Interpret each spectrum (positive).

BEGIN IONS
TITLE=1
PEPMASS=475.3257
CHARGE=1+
70.0655 12 C4H8N+
86.0965 25 C5H12N+
120.0810 15 C8H10N+
125.0712 31 C6H9N2O+
153.0662 8 C7H9N2O2+
162.0555 7 C9H8NO2+
195.0769 100 C9H11N2O3+
196.0802 9
201.1238 14 C9H17N2O3+
238.0742 6
247.1288 8
301.0711 6
310.1042 6
475.3250 16 C24H44N4NaO4+ precursor
END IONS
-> Tentatively O=C1CCCCCNC(=O)CCCCCNC(=O)CCCCCNC(=O)CCCCCN1 (C24H44N4O4, [M+Na]+). This ion alone may not settle the call. RT = 2.7 min

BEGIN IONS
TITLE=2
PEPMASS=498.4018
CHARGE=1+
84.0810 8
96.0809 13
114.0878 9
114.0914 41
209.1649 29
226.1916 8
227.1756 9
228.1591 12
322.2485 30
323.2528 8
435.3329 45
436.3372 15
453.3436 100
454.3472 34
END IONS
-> Neutral losses: C2H7N to 453.3436. Small ions: 114.0914 C6H12NO+, 96.0809 C6H10N+, 84.0810 C5H10N+. No formula scored well. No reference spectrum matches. RT = 2.7 min

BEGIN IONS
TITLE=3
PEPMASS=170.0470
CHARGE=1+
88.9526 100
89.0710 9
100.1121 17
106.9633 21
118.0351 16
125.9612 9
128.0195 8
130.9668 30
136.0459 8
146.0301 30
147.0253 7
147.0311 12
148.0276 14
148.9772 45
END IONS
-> No formula scored well. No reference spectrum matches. RT = 8.5 min

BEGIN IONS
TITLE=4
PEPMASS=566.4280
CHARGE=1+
96.0808 25 C6H10N+
113.1074 14 C6H13N2+
114.0916 100 C6H12NO+
137.0601 10 C8H9O2+
209.1651 63 C12H21N2O+
210.1686 7
226.1916 20 C12H24N3O+
227.1751 7 C12H23N2O2+
228.1595 31 C12H22NO3+
322.2493 25 C18H32N3O2+
339.2755 7 C18H35N4O2+
435.3338 13 C24H43N4O3+ (loss of C6H13NO2)
548.4178 14 C30H54N5O4+ (loss of H2O)
566.4275 33 C30H56N5O5+ precursor
END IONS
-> Tentatively O=C1CCCCCNC(=O)CCCCCNC(=O)CCCCCNC(=O)CCCCCNC(=O)CCCCCN1 (C30H55N5O5, [M+H]+). RT = 2.9 min.
Structure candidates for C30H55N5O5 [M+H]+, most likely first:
  O=C1CCCCCNC(=O)CCCCCNC(=O)CCCCCNC(=O)CCCCCNC(=O)CCCCCN1, p=0.56
  other, p=0.44

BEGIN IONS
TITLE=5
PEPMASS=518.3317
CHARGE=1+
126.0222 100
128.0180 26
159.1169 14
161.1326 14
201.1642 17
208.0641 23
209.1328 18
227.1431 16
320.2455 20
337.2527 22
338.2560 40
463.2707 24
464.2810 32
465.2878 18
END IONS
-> Small ions: 161.1326 C12H17+, 159.1169 C12H15+. No formula scored well. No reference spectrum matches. RT = 3.6 min

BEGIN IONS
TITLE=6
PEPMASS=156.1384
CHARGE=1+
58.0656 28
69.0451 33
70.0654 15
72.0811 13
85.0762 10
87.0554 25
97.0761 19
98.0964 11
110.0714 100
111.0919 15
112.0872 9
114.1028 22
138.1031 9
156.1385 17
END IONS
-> C9H18NO+; most likely C9H17NO as [M+H]+. No structure assigned. RT = 8.2 min

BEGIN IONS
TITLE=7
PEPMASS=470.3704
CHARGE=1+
84.0809 5 C5H10N+
86.0964 8 C5H12N+
91.8890 5
96.0808 9 C6H10N+
113.1076 7 C6H13N2+
114.0916 32 C6H12NO+
209.1651 39 C12H21N2O+
226.1918 9 C12H24N3O+
228.1594 12 C12H22NO3+
322.2487 32 C18H32N3O2+ (loss of C6H16N2O2)
435.3331 49 C24H43N4O3+ (loss of H2O + NH3)
436.3357 12
453.3434 100 C24H45N4O4+ (loss of NH3)
454.3466 34
END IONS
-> Tentatively O=C1CCCCCNC(=O)CCCCCNC(=O)CCCCCNC(=O)CCCCCN1 (C24H44N4O4, [M+NH4]+). RT = 2.7 min.
Structure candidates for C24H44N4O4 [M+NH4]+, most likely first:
  O=C1CCCCCNC(=O)CCCCCNC(=O)CCCCCNC(=O)CCCCCN1, p=0.60
  other, p=0.40

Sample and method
Organism or sample type: Mus musculus
Mass spectrometer: Q Exactive
Sample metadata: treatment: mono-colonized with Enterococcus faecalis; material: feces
Study: Mono-Colonized GF Reporter Mice
Tags: Germ-free, Mouse
